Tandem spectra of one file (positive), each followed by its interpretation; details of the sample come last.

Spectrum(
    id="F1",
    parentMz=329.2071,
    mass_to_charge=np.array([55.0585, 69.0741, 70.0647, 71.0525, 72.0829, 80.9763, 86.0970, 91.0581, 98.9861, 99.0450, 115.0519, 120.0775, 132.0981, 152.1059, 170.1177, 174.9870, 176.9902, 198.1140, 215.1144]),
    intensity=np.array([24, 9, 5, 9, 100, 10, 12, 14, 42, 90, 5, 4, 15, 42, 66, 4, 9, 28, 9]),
    ion=["", "", "C4H8N+", "", "", "", "C5H12N+", "", "", "C5H7O2+", "", "", "", "C9H14NO+", "C9H16NO2+", "", "", "C10H16NO3+", ""]
)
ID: Likely formula C16H28N2O5 ([M+H]+, ion C16H29N2O5+). Class: Carboxylic acids and derivatives. Eluted at 14.0 min.
Ranked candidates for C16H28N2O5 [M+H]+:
- CC(=O)CCC(=O)NC(C(=O)NC(CC(C)C)C(=O)O)C(C)C (in silico) (0.17)
- not listed (0.83)

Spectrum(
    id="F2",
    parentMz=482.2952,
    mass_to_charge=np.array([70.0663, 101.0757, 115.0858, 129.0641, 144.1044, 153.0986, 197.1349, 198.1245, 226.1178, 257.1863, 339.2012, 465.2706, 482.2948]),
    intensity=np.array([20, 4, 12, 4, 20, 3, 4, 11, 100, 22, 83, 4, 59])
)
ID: Small ions: 115.0858 C5H11N2O+, 70.0663 C4H8N+. No confident formula. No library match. Eluted at 14.0 min.

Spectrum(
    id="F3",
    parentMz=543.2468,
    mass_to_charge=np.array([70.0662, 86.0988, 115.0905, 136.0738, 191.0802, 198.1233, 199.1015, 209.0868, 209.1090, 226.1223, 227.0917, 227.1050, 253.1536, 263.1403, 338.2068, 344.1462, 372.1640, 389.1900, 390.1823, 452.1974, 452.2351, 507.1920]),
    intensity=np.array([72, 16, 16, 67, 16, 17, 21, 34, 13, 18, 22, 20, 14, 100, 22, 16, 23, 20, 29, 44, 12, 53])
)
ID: Small ions: 70.0662 C4H8N+. No confident formula. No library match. Eluted at 14.0 min.

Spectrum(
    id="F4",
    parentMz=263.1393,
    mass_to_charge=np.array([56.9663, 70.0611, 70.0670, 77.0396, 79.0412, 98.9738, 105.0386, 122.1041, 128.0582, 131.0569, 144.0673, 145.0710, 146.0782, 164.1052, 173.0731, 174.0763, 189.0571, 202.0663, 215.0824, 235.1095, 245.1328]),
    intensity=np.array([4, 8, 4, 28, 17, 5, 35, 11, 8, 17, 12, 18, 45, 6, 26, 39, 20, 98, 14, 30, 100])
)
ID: Precursor loses C2H4 to 235.1095. Small ions: 77.0396 C6H5+. No confident formula. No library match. Eluted at 14.0 min.

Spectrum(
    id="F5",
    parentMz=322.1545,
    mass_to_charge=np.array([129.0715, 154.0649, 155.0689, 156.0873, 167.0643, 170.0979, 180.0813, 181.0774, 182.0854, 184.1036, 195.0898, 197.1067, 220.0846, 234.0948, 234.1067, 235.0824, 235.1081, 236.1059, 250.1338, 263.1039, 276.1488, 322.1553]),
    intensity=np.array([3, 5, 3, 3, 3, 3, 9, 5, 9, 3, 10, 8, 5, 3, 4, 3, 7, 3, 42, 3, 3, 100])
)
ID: No confident formula. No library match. Eluted at 14.0 min.

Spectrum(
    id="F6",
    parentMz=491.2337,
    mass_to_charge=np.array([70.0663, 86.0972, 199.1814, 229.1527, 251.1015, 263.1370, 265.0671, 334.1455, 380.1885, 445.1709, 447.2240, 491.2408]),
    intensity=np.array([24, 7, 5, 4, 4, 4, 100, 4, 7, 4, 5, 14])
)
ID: Small ions: 86.0972 C5H12N+, 70.0663 C4H8N+. No confident formula. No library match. Eluted at 14.0 min.

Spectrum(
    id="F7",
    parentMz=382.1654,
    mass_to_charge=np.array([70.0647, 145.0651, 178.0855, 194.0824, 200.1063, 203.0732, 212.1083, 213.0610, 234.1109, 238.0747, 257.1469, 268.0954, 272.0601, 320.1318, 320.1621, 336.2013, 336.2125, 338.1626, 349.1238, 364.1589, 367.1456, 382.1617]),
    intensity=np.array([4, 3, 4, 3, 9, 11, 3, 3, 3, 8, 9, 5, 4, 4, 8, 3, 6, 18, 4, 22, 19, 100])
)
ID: Small ions: 70.0647 C4H8N+. No confident formula. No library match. Eluted at 14.1 min.

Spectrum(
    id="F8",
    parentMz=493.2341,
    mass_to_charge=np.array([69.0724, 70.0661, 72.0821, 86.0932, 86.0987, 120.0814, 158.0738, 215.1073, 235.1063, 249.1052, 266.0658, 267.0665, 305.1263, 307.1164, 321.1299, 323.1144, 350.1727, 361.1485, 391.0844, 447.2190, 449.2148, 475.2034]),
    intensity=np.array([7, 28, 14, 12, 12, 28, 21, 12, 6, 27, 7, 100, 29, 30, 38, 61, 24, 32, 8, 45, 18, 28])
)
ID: Small ions: 120.0814 C8H10N+, 70.0661 C4H8N+. No confident formula. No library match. Eluted at 14.1 min.

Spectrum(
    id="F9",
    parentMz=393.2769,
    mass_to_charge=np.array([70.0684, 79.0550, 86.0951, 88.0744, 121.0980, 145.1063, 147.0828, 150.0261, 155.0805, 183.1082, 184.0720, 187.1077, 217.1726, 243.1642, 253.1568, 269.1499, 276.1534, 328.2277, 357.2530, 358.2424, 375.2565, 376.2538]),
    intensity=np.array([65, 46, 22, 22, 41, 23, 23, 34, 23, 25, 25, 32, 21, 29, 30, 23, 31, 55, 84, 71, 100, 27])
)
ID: Precursor loses H2O + NH3 to 358.2424. Small ions: 79.0550 C6H7+. No confident formula. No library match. Eluted at 14.1 min.

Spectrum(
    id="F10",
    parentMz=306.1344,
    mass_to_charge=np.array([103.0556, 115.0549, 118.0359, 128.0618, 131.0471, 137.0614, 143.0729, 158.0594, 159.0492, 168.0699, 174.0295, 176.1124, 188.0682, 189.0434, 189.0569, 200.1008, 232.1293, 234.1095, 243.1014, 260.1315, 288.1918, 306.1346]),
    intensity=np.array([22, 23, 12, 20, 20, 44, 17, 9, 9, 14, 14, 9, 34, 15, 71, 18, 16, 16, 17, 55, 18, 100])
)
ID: Likely formula C16H19NO5 ([M+H]+, ion C16H20NO5+). Eluted at 14.1 min.

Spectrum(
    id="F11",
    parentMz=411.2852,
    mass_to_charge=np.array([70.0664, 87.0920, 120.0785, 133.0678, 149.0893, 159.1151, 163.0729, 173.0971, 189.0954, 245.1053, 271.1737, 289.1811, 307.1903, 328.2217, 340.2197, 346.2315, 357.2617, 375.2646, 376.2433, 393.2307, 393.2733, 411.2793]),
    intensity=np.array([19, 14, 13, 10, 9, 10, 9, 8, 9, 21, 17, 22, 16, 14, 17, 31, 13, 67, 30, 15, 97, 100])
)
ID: Precursor loses H2O to 393.2733, 2 H2O to 375.2646. Small ions: 87.0920 C4H11N2+, 70.0664 C4H8N+. No confident formula. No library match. Eluted at 14.1 min.

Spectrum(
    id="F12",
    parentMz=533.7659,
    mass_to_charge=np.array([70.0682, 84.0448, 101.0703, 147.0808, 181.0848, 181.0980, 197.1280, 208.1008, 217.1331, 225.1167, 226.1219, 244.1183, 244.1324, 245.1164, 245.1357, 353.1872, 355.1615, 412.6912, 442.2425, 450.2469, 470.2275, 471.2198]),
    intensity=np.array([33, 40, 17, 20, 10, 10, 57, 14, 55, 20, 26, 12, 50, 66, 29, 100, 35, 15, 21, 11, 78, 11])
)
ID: Small ions: 101.0703 C4H9N2O+, 84.0448 C4H6NO+. No confident formula. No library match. Eluted at 14.1 min.

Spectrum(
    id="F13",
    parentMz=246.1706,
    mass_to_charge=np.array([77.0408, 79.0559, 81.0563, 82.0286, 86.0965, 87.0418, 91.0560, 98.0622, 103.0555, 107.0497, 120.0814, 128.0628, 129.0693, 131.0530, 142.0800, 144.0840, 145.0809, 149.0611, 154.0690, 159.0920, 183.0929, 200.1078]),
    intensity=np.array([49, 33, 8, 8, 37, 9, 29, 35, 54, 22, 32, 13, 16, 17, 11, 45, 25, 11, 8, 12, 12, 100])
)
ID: Small ions: 86.0965 C5H12N+. No confident formula. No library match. Eluted at 14.1 min.

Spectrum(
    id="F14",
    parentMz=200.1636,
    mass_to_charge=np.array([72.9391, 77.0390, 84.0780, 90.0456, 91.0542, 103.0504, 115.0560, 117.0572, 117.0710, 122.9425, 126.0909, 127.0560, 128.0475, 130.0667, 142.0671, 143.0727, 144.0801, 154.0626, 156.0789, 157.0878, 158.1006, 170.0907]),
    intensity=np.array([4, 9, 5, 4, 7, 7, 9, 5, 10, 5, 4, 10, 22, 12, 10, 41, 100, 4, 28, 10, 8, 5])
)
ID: No confident formula. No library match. Eluted at 14.1 min.

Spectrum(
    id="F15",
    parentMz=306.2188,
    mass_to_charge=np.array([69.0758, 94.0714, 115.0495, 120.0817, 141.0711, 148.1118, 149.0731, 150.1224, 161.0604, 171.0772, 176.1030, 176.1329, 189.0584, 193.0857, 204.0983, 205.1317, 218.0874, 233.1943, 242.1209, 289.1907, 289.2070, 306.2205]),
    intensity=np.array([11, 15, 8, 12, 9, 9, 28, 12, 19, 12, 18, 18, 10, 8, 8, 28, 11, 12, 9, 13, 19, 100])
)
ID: Small ions: 148.1118 C10H14N+, 141.0711 C11H9+, 120.0817 C8H10N+, 115.0495 C4H7N2O2+. No confident formula. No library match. Eluted at 14.1 min.

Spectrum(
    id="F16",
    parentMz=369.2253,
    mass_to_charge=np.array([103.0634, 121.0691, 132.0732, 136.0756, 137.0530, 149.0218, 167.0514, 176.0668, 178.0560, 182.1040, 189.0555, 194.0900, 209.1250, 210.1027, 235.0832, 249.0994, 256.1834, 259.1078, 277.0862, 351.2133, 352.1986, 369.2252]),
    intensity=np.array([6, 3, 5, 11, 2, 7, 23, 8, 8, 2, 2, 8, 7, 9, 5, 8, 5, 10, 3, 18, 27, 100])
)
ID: Precursor loses NH3 to 352.1986, H2O to 351.2133. No confident formula. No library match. Eluted at 14.1 min.

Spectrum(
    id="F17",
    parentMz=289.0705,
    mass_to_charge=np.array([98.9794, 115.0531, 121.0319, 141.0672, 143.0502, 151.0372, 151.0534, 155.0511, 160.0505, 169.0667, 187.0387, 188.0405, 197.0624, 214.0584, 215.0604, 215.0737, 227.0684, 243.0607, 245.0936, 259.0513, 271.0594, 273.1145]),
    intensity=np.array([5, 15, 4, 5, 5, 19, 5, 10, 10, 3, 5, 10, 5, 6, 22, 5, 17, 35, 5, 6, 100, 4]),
    ion=["", "C9H7+", "", "", "C10H7O+", "", "C12H7+", "", "", "", "C11H7O3+", "", "", "", "", "", "", "", "", "", "C15H11O5+ loss of H2O", ""]
)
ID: Likely formula C15H12O6 ([M+H]+, ion C15H13O6+). Eluted at 14.2 min.

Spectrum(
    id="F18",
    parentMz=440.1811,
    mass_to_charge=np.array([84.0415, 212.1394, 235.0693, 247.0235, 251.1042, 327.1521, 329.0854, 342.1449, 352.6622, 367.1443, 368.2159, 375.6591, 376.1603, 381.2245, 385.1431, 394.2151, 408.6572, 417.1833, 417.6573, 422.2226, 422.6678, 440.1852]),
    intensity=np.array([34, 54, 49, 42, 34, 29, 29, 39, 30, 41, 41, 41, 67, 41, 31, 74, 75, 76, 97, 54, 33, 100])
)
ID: No confident formula. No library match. Eluted at 14.2 min.

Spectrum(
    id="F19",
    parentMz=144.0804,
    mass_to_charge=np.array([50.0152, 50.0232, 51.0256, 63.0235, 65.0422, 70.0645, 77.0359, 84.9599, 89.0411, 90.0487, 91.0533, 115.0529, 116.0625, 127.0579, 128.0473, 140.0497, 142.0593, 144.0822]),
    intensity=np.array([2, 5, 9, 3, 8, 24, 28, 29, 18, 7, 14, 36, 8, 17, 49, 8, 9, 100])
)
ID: Ion formula C10H10N+; adduct and structure open. Possibly formed in the source. Eluted at 14.2 min.

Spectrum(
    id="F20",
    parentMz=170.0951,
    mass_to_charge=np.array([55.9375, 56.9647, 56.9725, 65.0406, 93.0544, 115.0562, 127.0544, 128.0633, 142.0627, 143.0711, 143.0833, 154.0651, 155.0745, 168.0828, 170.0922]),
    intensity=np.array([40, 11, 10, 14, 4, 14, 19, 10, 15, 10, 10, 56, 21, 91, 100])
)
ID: Precursor loses HCN to 143.0833. Small ions: 143.0711 C7H11O3+, 127.0544 C10H7+. No confident formula. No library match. Eluted at 14.2 min.

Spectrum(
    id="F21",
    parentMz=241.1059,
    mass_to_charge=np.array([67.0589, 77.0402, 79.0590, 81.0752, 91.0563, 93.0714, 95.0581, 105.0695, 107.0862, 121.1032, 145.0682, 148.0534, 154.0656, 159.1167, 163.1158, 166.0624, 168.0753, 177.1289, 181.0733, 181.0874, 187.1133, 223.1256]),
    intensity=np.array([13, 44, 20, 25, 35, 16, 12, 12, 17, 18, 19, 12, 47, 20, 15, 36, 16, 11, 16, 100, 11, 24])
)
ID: Small ions: 107.0862 C8H11+, 105.0695 C8H9+. No confident formula. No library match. Eluted at 14.2 min.

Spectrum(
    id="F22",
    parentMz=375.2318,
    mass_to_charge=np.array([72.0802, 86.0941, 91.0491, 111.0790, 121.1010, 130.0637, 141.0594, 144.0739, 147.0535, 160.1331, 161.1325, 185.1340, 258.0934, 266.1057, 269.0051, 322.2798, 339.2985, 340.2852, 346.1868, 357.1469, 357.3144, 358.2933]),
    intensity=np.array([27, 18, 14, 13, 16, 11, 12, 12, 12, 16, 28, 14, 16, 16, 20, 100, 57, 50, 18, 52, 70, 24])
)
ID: Small ions: 161.1325 C12H17+, 121.1010 C9H13+, 72.0802 C4H10N+. No confident formula. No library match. Eluted at 14.2 min.

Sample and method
Source given for the study: vinegar
MS platform: Agilent 5977B,  TripleTOF5600
This injection: material: commercial vinegar
Project: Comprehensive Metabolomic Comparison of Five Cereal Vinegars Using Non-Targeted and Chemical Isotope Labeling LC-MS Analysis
Tags: GC-MS, LC-MS
Accession: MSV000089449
